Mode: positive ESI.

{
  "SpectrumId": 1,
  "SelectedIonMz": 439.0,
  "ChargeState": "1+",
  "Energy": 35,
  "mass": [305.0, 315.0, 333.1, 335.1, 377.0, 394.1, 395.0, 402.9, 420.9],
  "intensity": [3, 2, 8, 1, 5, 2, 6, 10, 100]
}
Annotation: Reads as inorganic or metal-containing ion. A better scan would help confirm this. (p = 0.78). Eluted at 8.4 min.

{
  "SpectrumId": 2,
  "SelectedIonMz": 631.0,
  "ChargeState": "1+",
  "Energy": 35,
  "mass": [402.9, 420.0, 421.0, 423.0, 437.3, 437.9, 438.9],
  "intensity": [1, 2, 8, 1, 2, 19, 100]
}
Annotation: Reads as inorganic or metal-containing ion. A better scan would help confirm this. (p = 0.78). Eluted at 8.3 min.

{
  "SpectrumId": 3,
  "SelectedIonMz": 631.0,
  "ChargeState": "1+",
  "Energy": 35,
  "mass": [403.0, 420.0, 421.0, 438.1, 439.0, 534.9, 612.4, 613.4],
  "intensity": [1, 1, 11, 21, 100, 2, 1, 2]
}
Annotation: Reads as inorganic or metal-containing ion. (p = 0.65). Eluted at 8.4 min.

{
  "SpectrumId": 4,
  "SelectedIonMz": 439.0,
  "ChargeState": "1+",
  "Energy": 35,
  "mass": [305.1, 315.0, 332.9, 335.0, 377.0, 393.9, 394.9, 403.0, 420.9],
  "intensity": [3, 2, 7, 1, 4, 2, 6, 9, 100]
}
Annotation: Reads as inorganic or metal-containing ion. A better scan would help confirm this. (p = 0.78). Eluted at 8.3 min.

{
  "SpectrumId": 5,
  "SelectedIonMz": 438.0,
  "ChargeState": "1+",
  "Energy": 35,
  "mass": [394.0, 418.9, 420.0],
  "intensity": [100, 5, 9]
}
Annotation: Reads as inorganic or metal-containing ion. A better scan would help confirm this. (p = 0.78). Eluted at 8.4 min.

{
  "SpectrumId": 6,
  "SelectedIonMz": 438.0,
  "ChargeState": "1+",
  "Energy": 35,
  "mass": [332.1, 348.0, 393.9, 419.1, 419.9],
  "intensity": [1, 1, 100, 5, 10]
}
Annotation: Reads as inorganic or metal-containing ion. A better scan would help confirm this. (p = 0.78). Eluted at 8.3 min.

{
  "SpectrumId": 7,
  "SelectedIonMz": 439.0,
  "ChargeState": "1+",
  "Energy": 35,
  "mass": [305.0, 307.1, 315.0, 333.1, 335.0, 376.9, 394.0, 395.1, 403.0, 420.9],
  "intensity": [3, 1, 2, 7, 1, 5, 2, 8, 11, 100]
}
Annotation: Reads as inorganic or metal-containing ion. A better scan would help confirm this. (p = 0.78). Eluted at 8.4 min.

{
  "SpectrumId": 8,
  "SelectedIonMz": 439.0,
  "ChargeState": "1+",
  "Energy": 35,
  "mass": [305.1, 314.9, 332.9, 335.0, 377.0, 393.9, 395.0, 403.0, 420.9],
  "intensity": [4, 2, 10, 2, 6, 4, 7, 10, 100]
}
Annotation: Reads as inorganic or metal-containing ion. A better scan would help confirm this. (p = 0.78). Eluted at 8.3 min.

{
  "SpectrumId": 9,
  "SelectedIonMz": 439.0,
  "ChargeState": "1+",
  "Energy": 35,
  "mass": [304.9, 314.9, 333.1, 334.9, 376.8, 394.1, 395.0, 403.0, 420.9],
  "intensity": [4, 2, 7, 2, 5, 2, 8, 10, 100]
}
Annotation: Reads as inorganic or metal-containing ion. A better scan would help confirm this. (p = 0.78). Eluted at 8.3 min.

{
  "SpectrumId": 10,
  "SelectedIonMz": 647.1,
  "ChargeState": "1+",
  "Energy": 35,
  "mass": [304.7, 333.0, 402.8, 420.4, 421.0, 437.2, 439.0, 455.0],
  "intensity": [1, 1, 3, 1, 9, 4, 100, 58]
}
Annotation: Reads as inorganic or metal-containing ion. (p = 0.65). Eluted at 8.3 min.

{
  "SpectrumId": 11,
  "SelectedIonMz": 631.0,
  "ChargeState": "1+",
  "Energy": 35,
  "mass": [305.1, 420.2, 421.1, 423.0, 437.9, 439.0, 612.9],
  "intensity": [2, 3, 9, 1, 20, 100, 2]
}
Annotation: Reads as inorganic or metal-containing ion. A better scan would help confirm this. (p = 0.78). Eluted at 8.3 min.

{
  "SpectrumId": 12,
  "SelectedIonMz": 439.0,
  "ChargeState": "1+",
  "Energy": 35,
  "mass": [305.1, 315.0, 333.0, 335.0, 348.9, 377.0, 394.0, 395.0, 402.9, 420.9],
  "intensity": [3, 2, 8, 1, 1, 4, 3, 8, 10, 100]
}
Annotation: Reads as inorganic or metal-containing ion. A better scan would help confirm this. (p = 0.78). Eluted at 8.4 min.

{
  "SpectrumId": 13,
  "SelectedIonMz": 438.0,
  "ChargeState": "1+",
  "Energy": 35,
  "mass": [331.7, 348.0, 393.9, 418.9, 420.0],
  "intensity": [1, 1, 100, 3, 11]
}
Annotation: Reads as inorganic or metal-containing ion. A better scan would help confirm this. (p = 0.78). Eluted at 8.4 min.

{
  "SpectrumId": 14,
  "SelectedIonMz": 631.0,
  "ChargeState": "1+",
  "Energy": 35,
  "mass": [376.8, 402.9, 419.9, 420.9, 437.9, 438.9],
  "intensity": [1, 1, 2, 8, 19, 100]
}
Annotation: Reads as inorganic or metal-containing ion. (p = 0.65). Eluted at 8.3 min.

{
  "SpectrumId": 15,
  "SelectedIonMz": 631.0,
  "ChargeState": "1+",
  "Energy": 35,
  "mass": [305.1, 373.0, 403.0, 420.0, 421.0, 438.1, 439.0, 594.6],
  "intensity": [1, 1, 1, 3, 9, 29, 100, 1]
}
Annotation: Reads as inorganic or metal-containing ion. (p = 0.65). Eluted at 8.3 min.

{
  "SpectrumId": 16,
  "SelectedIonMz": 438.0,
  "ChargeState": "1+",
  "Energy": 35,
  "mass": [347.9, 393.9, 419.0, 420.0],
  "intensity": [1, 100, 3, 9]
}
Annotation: Reads as inorganic or metal-containing ion. (p = 0.65). Eluted at 8.3 min.

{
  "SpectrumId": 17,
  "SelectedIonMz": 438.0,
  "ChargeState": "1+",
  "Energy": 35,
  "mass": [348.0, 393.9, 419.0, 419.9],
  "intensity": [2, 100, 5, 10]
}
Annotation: Reads as inorganic or metal-containing ion. (p = 0.80). Eluted at 8.3 min.

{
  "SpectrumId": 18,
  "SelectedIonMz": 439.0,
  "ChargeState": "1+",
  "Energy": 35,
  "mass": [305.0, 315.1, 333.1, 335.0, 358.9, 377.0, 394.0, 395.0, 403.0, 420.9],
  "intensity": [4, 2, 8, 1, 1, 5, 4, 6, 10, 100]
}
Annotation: Reads as inorganic or metal-containing ion. A better scan would help confirm this. (p = 0.78). Eluted at 8.3 min.

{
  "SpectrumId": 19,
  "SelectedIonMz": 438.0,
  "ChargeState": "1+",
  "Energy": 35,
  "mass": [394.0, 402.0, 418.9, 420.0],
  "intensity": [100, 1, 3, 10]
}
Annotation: Reads as inorganic or metal-containing ion. (p = 0.65). Eluted at 8.3 min.

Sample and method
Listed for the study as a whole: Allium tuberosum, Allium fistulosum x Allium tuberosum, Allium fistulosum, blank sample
Instrument: LTQ-FT (Thermo Fisher Scientific)
This injection: organism: Allium tuberosum; tissue: leaf; cultivar: Kinumidori
Title: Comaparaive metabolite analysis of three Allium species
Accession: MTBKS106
